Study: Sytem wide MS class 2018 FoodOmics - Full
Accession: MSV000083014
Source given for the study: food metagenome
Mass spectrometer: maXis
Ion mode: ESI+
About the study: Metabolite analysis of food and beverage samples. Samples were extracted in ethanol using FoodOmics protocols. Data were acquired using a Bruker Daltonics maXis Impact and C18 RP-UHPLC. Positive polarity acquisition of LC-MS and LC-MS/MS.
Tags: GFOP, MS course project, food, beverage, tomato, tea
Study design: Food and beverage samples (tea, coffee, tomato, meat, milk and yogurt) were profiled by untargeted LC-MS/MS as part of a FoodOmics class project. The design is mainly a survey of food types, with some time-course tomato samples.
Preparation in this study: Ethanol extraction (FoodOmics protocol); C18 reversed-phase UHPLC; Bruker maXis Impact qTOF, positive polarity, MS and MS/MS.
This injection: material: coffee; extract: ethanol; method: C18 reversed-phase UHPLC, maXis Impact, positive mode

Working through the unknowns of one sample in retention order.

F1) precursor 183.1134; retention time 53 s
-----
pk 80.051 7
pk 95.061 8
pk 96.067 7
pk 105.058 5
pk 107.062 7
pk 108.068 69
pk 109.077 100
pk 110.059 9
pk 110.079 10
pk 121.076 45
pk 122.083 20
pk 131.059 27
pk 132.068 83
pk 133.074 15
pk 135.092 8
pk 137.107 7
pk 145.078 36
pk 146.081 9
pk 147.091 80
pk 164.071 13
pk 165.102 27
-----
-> Ion C9H15N2O2+, likely [M+H]+ of C9H14N2O2; structure open. A better scan would help confirm this.
Assigned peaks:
  m/z 165.102 C9H13N2O+ (loss of H2O)
  m/z 147.091 C9H11N2+ (loss of 2 H2O)
  m/z 137.107 C8H13N2+ (loss of CH2O2)
  m/z 135.092 C8H11N2+ (loss of CH4O2)
  m/z 132.068 C8H8N2+•
  m/z 122.083 C7H10N2+•
  m/z 121.076 C7H9N2+ (loss of C2H6O2)
  m/z 108.068 C6H8N2+•
Possible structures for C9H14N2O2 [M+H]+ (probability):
  3-(2-aminoanilino)propane-1,2-diol, Nc1ccccc1NCC(O)CO 0.10
  3-(4-aminoanilino)propane-1,2-diol, Nc1ccc(NCC(O)CO)cc1 0.09
  CC(Nc1ccc(N)cc1)C(O)O (in silico) 0.03
  2-(4-aminoanilino)propane-1,3-diol, Nc1ccc(NC(CO)CO)cc1 0.03
  something else 0.75

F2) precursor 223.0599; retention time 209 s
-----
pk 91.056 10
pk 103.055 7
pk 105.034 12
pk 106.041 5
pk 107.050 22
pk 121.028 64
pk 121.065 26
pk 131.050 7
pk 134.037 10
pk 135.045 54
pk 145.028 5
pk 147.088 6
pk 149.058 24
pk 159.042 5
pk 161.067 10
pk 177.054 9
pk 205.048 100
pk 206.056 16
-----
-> Ion C11H11O5+, likely [M+H]+ of C11H10O5; structure open.
Assigned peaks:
  m/z 177.054 C10H9O3+ (loss of CH2O2)
  m/z 145.028 C9H5O2+ (loss of C2H6O3)
  m/z 135.045 C8H7O2+ (loss of C3H4O3)
  m/z 121.065 C8H9O+
  m/z 121.028 C7H5O2+
  m/z 107.050 C7H7O+
  m/z 105.034 C7H5O+
  m/z 103.055 C8H7+

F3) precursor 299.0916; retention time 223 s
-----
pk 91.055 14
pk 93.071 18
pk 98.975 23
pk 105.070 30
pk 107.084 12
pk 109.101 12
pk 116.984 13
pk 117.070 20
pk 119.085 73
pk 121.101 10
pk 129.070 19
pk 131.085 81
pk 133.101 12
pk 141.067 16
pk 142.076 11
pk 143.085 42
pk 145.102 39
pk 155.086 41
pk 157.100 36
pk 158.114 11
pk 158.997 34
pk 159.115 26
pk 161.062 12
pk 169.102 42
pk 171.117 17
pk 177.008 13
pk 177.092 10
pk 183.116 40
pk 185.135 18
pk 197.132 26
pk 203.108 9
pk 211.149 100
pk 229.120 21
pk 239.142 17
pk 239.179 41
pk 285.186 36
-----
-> Ion formula probably C17H15O5+. This spectrum alone may not be enough to confirm it.

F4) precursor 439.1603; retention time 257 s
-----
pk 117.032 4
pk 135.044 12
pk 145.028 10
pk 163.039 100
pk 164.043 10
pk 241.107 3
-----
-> Ion C21H27O10+, likely [M+H]+ of C21H26O10; structure open.
Assigned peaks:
  m/z 145.028 C9H5O2+
  m/z 135.044 C8H7O2+
